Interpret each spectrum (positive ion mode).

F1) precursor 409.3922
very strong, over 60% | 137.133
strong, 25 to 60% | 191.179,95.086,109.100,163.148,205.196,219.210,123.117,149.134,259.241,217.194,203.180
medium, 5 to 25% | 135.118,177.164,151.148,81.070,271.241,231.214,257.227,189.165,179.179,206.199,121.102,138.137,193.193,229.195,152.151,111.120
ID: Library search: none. No confident formula. Small ions: 151.148 C11H19+, 149.134 C11H17+, 135.118 C10H15+, 121.102 C9H13+, 81.070 C6H9+. Observed at 842 s.

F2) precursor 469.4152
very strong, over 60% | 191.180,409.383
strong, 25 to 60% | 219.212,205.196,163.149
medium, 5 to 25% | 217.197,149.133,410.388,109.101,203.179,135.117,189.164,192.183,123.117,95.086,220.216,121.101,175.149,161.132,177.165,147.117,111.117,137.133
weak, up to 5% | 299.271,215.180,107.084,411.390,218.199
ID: Ion formula probably C31H53N2O+. This ion alone may not settle the call. Observed at 852 s.
Peak formulas, by exact mass: 95.086 C7H11+; 107.084 C8H11+; 109.101 C8H13+; 111.117 C8H15+; 121.101 C9H13+; 123.117 C9H15+; 135.117 C10H15+; 137.133 C10H17+; 147.117 C11H15+; 149.133 C11H17+; 161.132 C12H17+; 163.149 C12H19+; 175.149 C13H19+; 177.165 C13H21+; 189.164 C14H21+; 191.180 C14H23+; 203.179 C15H23+; 205.196 C15H25+; 215.180 C16H23+; 217.197 C16H25+; 219.212 C16H27+; 299.271 C22H35+ (loss of C9H18N2O); 409.383 C30H49+ (loss of CH4N2O)

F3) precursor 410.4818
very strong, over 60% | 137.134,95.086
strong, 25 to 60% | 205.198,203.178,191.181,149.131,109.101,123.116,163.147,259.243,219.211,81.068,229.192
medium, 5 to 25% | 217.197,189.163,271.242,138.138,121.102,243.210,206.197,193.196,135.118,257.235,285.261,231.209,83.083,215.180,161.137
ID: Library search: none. No confident formula. Small ions: 137.134 C10H17+, 135.118 C10H15+, 121.102 C9H13+. Observed at 837 s.

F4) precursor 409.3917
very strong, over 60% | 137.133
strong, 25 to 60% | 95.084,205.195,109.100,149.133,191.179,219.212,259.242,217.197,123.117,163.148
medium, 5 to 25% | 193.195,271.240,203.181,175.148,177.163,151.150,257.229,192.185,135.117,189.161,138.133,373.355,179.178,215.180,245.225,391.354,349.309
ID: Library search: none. Candidate ion formulas, none certain: C24H49N4O+ (score 0.56, explains 83%). If right, neutral C24H48N4O, [M+H]+. Assuming C24H49N4O+: peaks explained: 219.212 C16H27+, 217.197 C16H25+, 215.180 C16H23+, 205.195 C15H25+, 203.181 C15H23+, 193.195 C14H25+, 191.179 C14H23+, 189.161 C14H21+, 179.178 C13H23+, 177.163 C13H21+, 175.148 C13H19+, 163.148 C12H19+, 149.133 C11H17+, 137.133 C10H17+, 135.117 C10H15+, 123.117 C9H15+, 109.100 C8H13+, 95.084 C7H11+. Observed at 848 s.

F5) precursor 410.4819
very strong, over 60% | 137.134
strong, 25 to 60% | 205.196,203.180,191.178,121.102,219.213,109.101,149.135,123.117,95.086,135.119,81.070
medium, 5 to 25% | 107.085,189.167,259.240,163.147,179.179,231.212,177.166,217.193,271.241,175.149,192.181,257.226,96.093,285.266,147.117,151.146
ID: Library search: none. No confident formula. Small ions: 137.134 C10H17+, 123.117 C9H15+, 121.102 C9H13+, 95.086 C7H11+. Observed at 837 s.

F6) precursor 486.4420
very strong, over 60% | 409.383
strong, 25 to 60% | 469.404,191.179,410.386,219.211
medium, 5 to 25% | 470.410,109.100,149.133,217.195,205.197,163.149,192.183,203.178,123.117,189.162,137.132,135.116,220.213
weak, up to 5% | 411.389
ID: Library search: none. Candidate ion formulas, none certain: C31H56N3O+ (score 0.19, explains 87%). Small ions: 163.149 C12H19+, 149.133 C11H17+, 123.117 C9H15+. Observed at 854 s.

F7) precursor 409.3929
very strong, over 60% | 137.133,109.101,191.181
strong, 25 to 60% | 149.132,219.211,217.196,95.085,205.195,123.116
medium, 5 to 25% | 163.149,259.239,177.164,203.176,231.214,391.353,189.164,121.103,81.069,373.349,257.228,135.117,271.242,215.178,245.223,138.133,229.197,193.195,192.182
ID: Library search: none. No confident formula. Small ions: 163.149 C12H19+, 137.133 C10H17+, 121.103 C9H13+. Observed at 849 s.

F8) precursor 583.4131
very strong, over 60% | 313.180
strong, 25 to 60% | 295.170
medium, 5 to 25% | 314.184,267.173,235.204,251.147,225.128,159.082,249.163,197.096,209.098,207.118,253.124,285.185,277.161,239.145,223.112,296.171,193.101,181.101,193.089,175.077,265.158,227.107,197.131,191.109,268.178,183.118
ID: Ion formula probably C40H55O3+. A better scan would help confirm this. Observed at 851 s.
Candidates for C40H54O3 [M+H]+, with the chance of each: CC(C#CC1=C(C)CC(O)CC1(C)C)=CC=CC(C)=CC=CC=C(C)C=CC=C(C)C=CC(=O)C1(C)CC(O)CC1(C)C (in silico) (0.07); CC(C=CC=C(C)C=CC1=C(C)C(=O)CCC1(C)C)=CC=CC=C(C)C=CC=C(C)C=CC1C(C)C(=O)C(O)CC1(C)C (0.04); something else (0.89)
Peak formulas, by exact mass: 159.082 C11H11O+; 175.077 C11H11O2+; 181.101 C14H13+; 183.118 C14H15+; 193.101 C15H13+; 197.096 C14H13O+; 197.131 C15H17+; 207.118 C16H15+; 209.098 C15H13O+; 223.112 C16H15O+; 225.128 C16H17O+; 227.107 C15H15O2+; 235.204 C16H27O+; 239.145 C17H19O+; 249.163 C19H21+; 253.124 C17H17O2+; 265.158 C19H21O+; 267.173 C19H23O+; 277.161 C20H21O+; 285.185 C19H25O2+; 295.170 C20H23O2+; 313.180 C20H25O3+

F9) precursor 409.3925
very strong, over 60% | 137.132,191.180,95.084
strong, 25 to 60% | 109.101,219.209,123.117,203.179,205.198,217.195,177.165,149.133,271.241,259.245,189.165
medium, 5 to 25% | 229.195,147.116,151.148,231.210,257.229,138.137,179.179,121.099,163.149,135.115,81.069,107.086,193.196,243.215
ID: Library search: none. No confident formula. Small ions: 163.149 C12H19+, 151.148 C11H19+, 123.117 C9H15+. Observed at 842 s.

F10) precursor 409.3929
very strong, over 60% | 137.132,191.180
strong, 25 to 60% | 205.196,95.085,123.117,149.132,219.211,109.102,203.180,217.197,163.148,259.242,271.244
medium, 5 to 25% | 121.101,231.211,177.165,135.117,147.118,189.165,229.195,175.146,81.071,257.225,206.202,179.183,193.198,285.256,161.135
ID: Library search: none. No confident formula. Small ions: 135.117 C10H15+, 123.117 C9H15+, 109.102 C8H13+, 81.071 C6H9+. Observed at 850 s.

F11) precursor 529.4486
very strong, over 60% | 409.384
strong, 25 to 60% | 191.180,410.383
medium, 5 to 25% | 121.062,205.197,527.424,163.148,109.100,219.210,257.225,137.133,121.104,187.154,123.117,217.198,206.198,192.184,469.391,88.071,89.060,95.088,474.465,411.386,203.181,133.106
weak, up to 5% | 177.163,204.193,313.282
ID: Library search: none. No confident formula. Small ions: 163.148 C12H19+, 123.117 C9H15+, 89.060 C4H9O2+. Observed at 854 s.

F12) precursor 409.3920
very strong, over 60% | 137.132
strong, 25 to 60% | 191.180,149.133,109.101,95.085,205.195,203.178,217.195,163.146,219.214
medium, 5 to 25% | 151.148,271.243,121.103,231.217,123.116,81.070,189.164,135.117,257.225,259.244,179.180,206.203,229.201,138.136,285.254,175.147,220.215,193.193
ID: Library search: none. No confident formula. Small ions: 149.133 C11H17+. Observed at 841 s.

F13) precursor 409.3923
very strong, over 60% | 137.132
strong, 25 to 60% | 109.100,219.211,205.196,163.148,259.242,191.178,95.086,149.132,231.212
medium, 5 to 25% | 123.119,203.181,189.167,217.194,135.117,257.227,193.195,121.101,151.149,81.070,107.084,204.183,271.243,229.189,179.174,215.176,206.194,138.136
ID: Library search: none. No confident formula. Small ions: 163.148 C12H19+, 151.149 C11H19+, 81.070 C6H9+. Observed at 839 s.

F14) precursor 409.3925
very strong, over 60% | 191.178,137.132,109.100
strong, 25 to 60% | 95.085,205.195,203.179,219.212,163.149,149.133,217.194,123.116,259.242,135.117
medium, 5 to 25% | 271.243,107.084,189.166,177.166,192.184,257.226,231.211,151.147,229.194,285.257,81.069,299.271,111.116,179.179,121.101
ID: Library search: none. No confident formula. Small ions: 163.149 C12H19+, 149.133 C11H17+, 111.116 C8H15+. Observed at 854 s.

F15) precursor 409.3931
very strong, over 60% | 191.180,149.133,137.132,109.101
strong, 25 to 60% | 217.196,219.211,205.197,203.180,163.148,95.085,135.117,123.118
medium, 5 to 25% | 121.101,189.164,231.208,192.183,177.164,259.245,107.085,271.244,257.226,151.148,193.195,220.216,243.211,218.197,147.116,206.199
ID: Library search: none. No confident formula. Small ions: 149.133 C11H17+, 123.118 C9H15+. Observed at 852 s.

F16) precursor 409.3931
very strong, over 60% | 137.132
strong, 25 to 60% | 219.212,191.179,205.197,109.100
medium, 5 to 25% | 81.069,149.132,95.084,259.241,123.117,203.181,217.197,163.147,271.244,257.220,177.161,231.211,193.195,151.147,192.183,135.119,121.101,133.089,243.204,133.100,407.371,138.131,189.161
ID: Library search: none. No confident formula. Observed at 839 s.

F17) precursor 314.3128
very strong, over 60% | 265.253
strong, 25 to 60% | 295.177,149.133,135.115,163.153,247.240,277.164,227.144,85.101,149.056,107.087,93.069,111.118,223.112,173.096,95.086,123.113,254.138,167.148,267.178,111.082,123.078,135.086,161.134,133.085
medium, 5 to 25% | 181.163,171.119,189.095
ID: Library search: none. No confident formula. Small ions: 111.118 C8H15+, 111.082 C7H11O+, 107.087 C8H11+, 85.101 C6H13+. Observed at 841 s.

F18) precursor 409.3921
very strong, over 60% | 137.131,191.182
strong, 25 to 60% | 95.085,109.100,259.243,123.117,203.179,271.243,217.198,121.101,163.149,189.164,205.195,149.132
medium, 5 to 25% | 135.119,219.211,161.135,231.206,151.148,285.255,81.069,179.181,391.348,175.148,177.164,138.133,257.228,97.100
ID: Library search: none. No confident formula. Small ions: 163.149 C12H19+, 123.117 C9H15+, 97.100 C7H13+. Observed at 844 s.

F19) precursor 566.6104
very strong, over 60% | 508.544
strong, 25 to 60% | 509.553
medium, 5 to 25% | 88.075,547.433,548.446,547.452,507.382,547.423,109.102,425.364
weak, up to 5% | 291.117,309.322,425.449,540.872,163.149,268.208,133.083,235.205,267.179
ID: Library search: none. No confident formula. Small ions: 109.102 C8H13+, 88.075 C4H10NO+. Observed at 846 s.

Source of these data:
Organism or sample type: Euphorbia horrida
Instrument: Maxis II q-TOF
Preparation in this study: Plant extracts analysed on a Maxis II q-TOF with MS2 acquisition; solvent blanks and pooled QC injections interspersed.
Run details: material: stem
Dataset: Various plant parts
